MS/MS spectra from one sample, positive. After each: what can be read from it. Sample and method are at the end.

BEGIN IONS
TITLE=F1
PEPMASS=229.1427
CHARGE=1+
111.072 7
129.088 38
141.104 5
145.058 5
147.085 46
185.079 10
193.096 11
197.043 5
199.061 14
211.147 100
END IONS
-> Tentative composition C12H21O4+. This scan alone may not settle the call. Much of the strong signal is not assigned to this ion. tR 8.6 min.

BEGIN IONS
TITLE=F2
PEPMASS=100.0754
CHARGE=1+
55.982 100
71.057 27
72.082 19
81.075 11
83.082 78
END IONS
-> Tentative composition C5H10NO+. Much of the strong signal is not assigned to this ion. tR 8.6 min.

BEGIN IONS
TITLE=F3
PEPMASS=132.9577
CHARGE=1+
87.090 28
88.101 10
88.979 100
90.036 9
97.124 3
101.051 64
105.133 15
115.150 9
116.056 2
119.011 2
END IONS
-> Reads as inorganic or metal-containing ion. This scan alone may not settle the call. Estimated probability 0.76. tR 8.6 min.

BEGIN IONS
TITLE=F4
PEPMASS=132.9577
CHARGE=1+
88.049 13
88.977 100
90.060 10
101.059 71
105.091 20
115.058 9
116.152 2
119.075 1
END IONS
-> Reads as inorganic or metal-containing ion. This scan alone may not settle the call. Estimated probability 0.69. tR 8.5 min.

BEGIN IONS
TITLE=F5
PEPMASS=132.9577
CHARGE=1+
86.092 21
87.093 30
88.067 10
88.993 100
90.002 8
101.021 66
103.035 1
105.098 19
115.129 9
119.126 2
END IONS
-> Reads as inorganic or metal-containing ion. This scan alone may not settle the call. Estimated probability 0.74. tR 8.5 min.

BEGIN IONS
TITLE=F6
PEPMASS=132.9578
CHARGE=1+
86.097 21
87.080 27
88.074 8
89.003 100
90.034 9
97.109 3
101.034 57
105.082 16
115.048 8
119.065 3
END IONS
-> Reads as inorganic or metal-containing ion. This scan alone may not settle the call. Estimated probability 0.66. tR 8.6 min.

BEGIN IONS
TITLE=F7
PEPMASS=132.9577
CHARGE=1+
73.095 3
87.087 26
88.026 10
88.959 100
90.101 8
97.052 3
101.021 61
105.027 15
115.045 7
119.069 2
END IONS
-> Reads as inorganic or metal-containing ion. This scan alone may not settle the call. Estimated probability 0.69. tR 8.6 min.

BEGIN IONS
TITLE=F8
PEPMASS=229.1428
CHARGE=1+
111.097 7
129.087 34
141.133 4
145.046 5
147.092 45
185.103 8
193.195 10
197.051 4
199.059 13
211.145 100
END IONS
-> Tentative composition C12H21O4+. This scan alone may not settle the call. Much of the strong signal is not assigned to this ion. tR 8.6 min.

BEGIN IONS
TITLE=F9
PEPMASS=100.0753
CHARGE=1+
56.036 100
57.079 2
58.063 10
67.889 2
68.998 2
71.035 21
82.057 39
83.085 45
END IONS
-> Tentative composition C5H10NO+. This scan alone may not settle the call. Much of the strong signal is not assigned to this ion. tR 8.5 min.

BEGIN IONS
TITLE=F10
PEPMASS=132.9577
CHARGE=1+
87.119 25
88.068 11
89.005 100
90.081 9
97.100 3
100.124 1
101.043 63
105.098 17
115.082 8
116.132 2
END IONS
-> Reads as inorganic or metal-containing ion. This scan alone may not settle the call. Estimated probability 0.69. tR 8.6 min.

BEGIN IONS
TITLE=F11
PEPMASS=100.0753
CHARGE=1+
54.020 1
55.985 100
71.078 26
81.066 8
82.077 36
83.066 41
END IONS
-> Tentative composition C5H10NO+. This scan alone may not settle the call. Much of the strong signal is not assigned to this ion. tR 8.5 min.

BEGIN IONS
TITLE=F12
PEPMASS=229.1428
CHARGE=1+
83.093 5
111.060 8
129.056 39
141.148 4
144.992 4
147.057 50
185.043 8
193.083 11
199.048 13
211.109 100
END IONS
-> The ion is C12H21O4+. This scan alone may not settle the call. Much of the strong signal is not assigned to this ion. tR 8.5 min.

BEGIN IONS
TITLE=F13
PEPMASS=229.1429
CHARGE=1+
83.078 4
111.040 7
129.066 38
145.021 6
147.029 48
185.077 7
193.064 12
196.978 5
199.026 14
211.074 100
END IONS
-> Tentative composition C12H21O4+. This scan alone may not settle the call. Much of the strong signal is not assigned to this ion. tR 8.6 min.

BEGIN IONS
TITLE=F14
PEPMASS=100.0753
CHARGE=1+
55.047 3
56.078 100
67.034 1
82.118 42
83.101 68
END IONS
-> Tentative composition C5H10NO+. Much of the strong signal is not assigned to this ion. tR 8.6 min.

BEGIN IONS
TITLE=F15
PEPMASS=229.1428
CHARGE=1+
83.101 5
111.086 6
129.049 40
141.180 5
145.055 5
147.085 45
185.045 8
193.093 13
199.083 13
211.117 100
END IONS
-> Tentative composition C12H21O4+. This scan alone may not settle the call. Much of the strong signal is not assigned to this ion. tR 8.6 min.

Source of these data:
Organism: Homo sapiens
Instrument: LTQ Orbitrap Velos (Thermo Scientific)
Run details: material: maternal plasma
Title: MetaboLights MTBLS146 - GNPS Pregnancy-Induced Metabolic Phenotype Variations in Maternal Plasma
